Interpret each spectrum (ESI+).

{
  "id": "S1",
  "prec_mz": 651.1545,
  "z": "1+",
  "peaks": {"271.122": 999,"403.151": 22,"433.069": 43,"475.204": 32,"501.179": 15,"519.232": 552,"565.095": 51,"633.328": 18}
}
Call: The ion is C29H31O17+. A better scan would help confirm this. Much of the strong signal is not assigned to this ion. Eluted at 52.3 min. CE 35.

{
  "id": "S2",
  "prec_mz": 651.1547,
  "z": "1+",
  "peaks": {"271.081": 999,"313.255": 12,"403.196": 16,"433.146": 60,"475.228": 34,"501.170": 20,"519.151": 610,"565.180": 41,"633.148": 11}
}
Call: Best ion formula, uncertain: C29H31O17+. (p = 0.65). Eluted at 51.9 min. CE 35.
Fragment ions: 271.081 C12H15O7+; 519.151 C25H27O12+ (C4H4O5 lost)
Chance of each structure for C29H30O17 [M+H]+: CC(=O)OC1C(Oc2c(-c3ccc(O)c(O)c3)oc3cc(O)cc(O)c3c2=O)OC(COC(=O)CC(C)(O)CC(=O)O)C(O)C1O 16%; other 84%

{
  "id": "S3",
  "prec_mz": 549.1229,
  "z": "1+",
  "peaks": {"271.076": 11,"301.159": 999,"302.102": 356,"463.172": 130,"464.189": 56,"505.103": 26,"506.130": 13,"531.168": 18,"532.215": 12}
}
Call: Best ion formula, uncertain: C25H25O14+. A better scan would help confirm this. (p = 0.84). Eluted at 51.3 min. CE 35.
Chance of each structure: Peonidin 3-(6''-malonyl-glucoside), COc1cc(-c2[o+]c3cc(O)cc(O)c3cc2OC2OC(COC(=O)CC(=O)O)C(O)C(O)C2O)ccc1O as [M]+ 12%; COc1c(OC2OC(COC(=O)CC(=O)O)C(O)C(O)C2O)cc2oc(-c3ccc(O)cc3)cc(=O)c2c1O as [M+H]+ 4%; Luteolin 4'-methyl ether 7-(6''-malonylglucoside), COc1ccc(-c2cc(=O)c3c(O)cc(OC4OC(COC(=O)CC(=O)O)C(O)C(O)C4O)cc3o2)cc1O as [M+H]+ 4%; COc1c(OC2OC(COC(=O)CC(=O)O)C(O)C(O)C2O)cc2occ(-c3ccc(O)cc3)c(=O)c2c1O as [M+H]+ 3%; other 77%

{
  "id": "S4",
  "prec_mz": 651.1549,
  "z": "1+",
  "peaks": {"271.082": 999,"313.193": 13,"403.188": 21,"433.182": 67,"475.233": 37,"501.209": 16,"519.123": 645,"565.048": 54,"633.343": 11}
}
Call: The ion is C29H31O17+. A better scan would help confirm this. (p = 0.98). Eluted at 51.9 min. CE 35.
Fragment ions: 271.082 C12H15O7+; 565.048 C23H17O17+ (C6H14 lost)

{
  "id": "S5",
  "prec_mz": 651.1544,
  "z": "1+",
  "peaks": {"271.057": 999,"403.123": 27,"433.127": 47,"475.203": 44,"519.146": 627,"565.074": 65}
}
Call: The ion is C29H31O17+. A better scan would help confirm this. Eluted at 52.3 min. CE 35.

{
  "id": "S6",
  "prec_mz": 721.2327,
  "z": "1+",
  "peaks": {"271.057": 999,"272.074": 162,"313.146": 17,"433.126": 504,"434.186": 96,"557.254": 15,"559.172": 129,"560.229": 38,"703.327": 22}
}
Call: Candidate ion formulas, none certain: C28H42N4O16P+ (96% of fragment height). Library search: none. Eluted at 51.9 min. CE 35.

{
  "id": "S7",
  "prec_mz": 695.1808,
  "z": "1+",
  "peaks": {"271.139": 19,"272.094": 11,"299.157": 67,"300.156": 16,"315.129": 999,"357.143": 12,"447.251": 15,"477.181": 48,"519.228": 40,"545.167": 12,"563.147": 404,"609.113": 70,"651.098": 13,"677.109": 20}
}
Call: Candidate ion formulas, none certain: C25H36N4O17P+ (93% of fragment height); C23H41N2O18P2+ (93% of fragment height). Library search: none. Eluted at 51.9 min. CE 35.

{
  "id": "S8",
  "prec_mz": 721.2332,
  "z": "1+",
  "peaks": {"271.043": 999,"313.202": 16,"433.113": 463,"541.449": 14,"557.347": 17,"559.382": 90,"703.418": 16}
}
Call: Candidate ion formulas, none certain: C32H42NaO17+ (73% of fragment height). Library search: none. Eluted at 51.8 min. CE 35.

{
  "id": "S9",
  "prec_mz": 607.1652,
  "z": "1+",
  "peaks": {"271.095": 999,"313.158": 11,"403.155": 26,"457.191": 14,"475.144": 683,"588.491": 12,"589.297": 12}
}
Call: Best ion formula, uncertain: C28H31O15+. A better scan would help confirm this. Eluted at 51.5 min. CE 35.

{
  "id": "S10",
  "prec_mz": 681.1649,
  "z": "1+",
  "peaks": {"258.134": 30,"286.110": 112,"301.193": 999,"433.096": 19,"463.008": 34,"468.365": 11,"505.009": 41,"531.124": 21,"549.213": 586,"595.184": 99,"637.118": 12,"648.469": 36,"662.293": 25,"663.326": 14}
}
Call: Best ion formula, uncertain: C30H33O18+. A better scan would help confirm this. Eluted at 52.1 min. CE 35.

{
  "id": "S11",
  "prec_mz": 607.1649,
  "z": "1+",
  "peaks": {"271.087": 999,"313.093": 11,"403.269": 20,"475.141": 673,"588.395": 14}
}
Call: Best ion formula, uncertain: C28H31O15+. A better scan would help confirm this. Much of the strong signal is not assigned to this ion. Eluted at 51.5 min. CE 35.

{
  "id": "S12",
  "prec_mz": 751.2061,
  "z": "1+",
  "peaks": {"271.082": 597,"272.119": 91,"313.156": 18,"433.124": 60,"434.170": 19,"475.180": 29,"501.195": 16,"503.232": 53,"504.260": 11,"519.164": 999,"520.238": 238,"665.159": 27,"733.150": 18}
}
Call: Candidate ion formulas, none certain: C28H40N4O18P+ (97% of fragment height). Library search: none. Eluted at 51.5 min. CE 35.

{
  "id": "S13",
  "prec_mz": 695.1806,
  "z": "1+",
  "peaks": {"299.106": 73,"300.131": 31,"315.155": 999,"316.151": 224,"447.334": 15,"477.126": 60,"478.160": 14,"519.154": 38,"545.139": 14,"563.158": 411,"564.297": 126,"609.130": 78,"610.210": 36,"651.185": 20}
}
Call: Candidate ion formulas, none certain: C25H36N4O17P+ (84% of fragment height). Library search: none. Eluted at 52.0 min. CE 35.

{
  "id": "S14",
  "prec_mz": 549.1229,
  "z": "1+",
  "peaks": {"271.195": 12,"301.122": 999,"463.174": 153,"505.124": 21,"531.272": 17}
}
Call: Best ion formula, uncertain: C25H25O14+. A better scan would help confirm this. (p = 0.84). Eluted at 51.2 min. CE 35.
Fragment ions: 301.122 C21H17O2+
Chance of each structure: Peonidin 3-(6''-malonyl-glucoside), COc1cc(-c2[o+]c3cc(O)cc(O)c3cc2OC2OC(COC(=O)CC(=O)O)C(O)C(O)C2O)ccc1O as [M]+ 12%; COc1c(OC2OC(COC(=O)CC(=O)O)C(O)C(O)C2O)cc2oc(-c3ccc(O)cc3)cc(=O)c2c1O as [M+H]+ 4%; Luteolin 4'-methyl ether 7-(6''-malonylglucoside), COc1ccc(-c2cc(=O)c3c(O)cc(OC4OC(COC(=O)CC(=O)O)C(O)C(O)C4O)cc3o2)cc1O as [M+H]+ 4%; COc1c(OC2OC(COC(=O)CC(=O)O)C(O)C(O)C2O)cc2occ(-c3ccc(O)cc3)c(=O)c2c1O as [M+H]+ 3%; other 77%

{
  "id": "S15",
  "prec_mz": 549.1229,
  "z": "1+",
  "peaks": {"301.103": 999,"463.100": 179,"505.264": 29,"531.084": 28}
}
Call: Best ion formula, uncertain: C25H25O14+. A better scan would help confirm this. Eluted at 51.2 min. CE 35.

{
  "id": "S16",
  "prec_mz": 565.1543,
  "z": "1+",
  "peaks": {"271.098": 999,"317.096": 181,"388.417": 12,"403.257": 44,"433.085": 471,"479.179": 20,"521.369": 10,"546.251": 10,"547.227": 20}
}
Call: Best ion formula, uncertain: C26H29O14+. Eluted at 51.3 min. CE 35.

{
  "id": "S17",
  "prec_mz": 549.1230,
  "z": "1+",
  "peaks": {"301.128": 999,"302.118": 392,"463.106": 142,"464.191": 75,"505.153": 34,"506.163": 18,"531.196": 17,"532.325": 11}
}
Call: Best ion formula, uncertain: C25H25O14+. A better scan would help confirm this. Eluted at 51.3 min. CE 35.

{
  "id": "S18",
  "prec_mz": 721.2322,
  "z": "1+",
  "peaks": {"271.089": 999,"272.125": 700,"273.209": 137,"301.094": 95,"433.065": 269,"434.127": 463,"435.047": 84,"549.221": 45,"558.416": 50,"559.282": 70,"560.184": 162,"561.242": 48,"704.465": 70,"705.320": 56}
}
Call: No formula scored well. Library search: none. Eluted at 52.0 min. CE 35.

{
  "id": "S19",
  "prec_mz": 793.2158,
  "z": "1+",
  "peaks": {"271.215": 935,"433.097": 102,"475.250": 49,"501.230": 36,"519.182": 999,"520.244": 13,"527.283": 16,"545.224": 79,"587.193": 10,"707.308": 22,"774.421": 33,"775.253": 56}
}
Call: Best ion formula, uncertain: C34H42NaO20+. A better scan would help confirm this. (p = 0.81). Eluted at 52.2 min. CE 35.
Fragment ions: 519.182 C24H32NaO11+; 545.224 C25H37O13+

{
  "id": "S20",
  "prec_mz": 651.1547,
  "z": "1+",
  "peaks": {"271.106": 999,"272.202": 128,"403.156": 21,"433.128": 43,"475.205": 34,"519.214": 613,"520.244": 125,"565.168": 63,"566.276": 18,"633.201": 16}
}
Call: The ion is C29H31O17+. A better scan would help confirm this. Much of the strong signal is not assigned to this ion. Eluted at 52.0 min. CE 35.

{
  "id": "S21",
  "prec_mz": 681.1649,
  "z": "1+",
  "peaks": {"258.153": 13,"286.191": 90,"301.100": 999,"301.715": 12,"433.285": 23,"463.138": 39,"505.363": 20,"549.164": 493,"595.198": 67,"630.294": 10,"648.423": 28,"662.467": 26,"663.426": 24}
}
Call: Best ion formula, uncertain: C30H33O18+. A better scan would help confirm this. (p = 0.73). Eluted at 52.1 min. CE 35.
Fragment ions: 301.100 C24H13+
Chance of each structure for C30H32O18 [M+H]+: Chrysoeriol 7-O-(6''-malonyl-apiosyl-glucoside), COc1cc(-c2cc(=O)c3c(O)cc(OC4OC(COC(=O)CC(=O)O)C(O)C(O)C4OC4OCC(O)(CO)C4O)cc3o2)ccc1O 10%; other 90%

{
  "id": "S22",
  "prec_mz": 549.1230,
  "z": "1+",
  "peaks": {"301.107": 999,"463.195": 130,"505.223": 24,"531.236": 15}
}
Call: Best ion formula, uncertain: C25H25O14+. A better scan would help confirm this. (p = 0.84). Eluted at 51.3 min. CE 35.
Fragment ions: 301.107 C17H17O5+
Chance of each structure: Peonidin 3-(6''-malonyl-glucoside), COc1cc(-c2[o+]c3cc(O)cc(O)c3cc2OC2OC(COC(=O)CC(=O)O)C(O)C(O)C2O)ccc1O as [M]+ 12%; COc1c(OC2OC(COC(=O)CC(=O)O)C(O)C(O)C2O)cc2oc(-c3ccc(O)cc3)cc(=O)c2c1O as [M+H]+ 4%; Luteolin 4'-methyl ether 7-(6''-malonylglucoside), COc1ccc(-c2cc(=O)c3c(O)cc(OC4OC(COC(=O)CC(=O)O)C(O)C(O)C4O)cc3o2)cc1O as [M+H]+ 4%; COc1c(OC2OC(COC(=O)CC(=O)O)C(O)C(O)C2O)cc2occ(-c3ccc(O)cc3)c(=O)c2c1O as [M+H]+ 3%; other 77%

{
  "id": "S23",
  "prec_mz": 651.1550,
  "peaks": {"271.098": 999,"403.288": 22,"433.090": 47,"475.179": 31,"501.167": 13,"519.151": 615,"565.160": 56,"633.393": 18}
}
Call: The ion is C29H31O17+. A better scan would help confirm this. (p = 0.98). Eluted at 51.9 min. CE 35.
Fragment ions: 271.098 C16H15O4+; 519.151 C25H27O12+ (C4H4O5 lost)

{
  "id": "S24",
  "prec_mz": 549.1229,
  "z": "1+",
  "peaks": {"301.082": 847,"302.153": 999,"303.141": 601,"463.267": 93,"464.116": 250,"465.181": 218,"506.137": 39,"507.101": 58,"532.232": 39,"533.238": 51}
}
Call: Best ion formula, uncertain: C25H25O14+. A better scan would help confirm this. Eluted at 51.1 min. CE 35.

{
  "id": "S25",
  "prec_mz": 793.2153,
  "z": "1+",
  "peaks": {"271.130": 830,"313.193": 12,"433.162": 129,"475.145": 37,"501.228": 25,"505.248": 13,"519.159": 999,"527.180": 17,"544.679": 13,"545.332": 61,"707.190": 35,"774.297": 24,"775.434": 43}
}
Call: Best ion formula, uncertain: C34H42NaO20+. A better scan would help confirm this. Eluted at 52.2 min. CE 35.

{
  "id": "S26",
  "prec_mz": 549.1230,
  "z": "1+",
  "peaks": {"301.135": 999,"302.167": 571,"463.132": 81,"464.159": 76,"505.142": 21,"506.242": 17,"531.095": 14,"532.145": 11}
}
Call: Best ion formula, uncertain: C25H25O14+. A better scan would help confirm this. Much of the strong signal is not assigned to this ion. Eluted at 51.3 min. CE 35.

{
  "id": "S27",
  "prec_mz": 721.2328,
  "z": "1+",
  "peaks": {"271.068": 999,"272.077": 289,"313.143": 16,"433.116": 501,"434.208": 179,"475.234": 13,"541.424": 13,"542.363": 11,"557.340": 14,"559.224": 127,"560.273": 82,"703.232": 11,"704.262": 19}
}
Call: Candidate ion formulas, none certain: C42H36F3N2O4S+ (86% of fragment height). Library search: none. Eluted at 51.9 min. CE 35.

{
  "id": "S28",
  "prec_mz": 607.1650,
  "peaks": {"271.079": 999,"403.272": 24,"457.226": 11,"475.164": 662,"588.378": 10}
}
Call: Best ion formula, uncertain: C28H31O15+. A better scan would help confirm this. Eluted at 51.6 min. CE 35.

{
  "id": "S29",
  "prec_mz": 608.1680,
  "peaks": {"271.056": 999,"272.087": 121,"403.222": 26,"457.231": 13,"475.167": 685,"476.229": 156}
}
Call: Best ion formula, uncertain: C28H31O15+. What was isolated is the M+1 isotope of that ion. Eluted at 51.6 min. CE 35.

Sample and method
Listed for the study as a whole: Petroselinum crispum, blank sample
Mass spectrometer: LTQ-FT (Thermo Fisher Scientific)
Sample metadata: tissue: shoot; organism: Petroselinum crispum; treatment: cultivation shelf grown; cultivar: Paramount
Data set: LC-MS analysis of parsley
Accession: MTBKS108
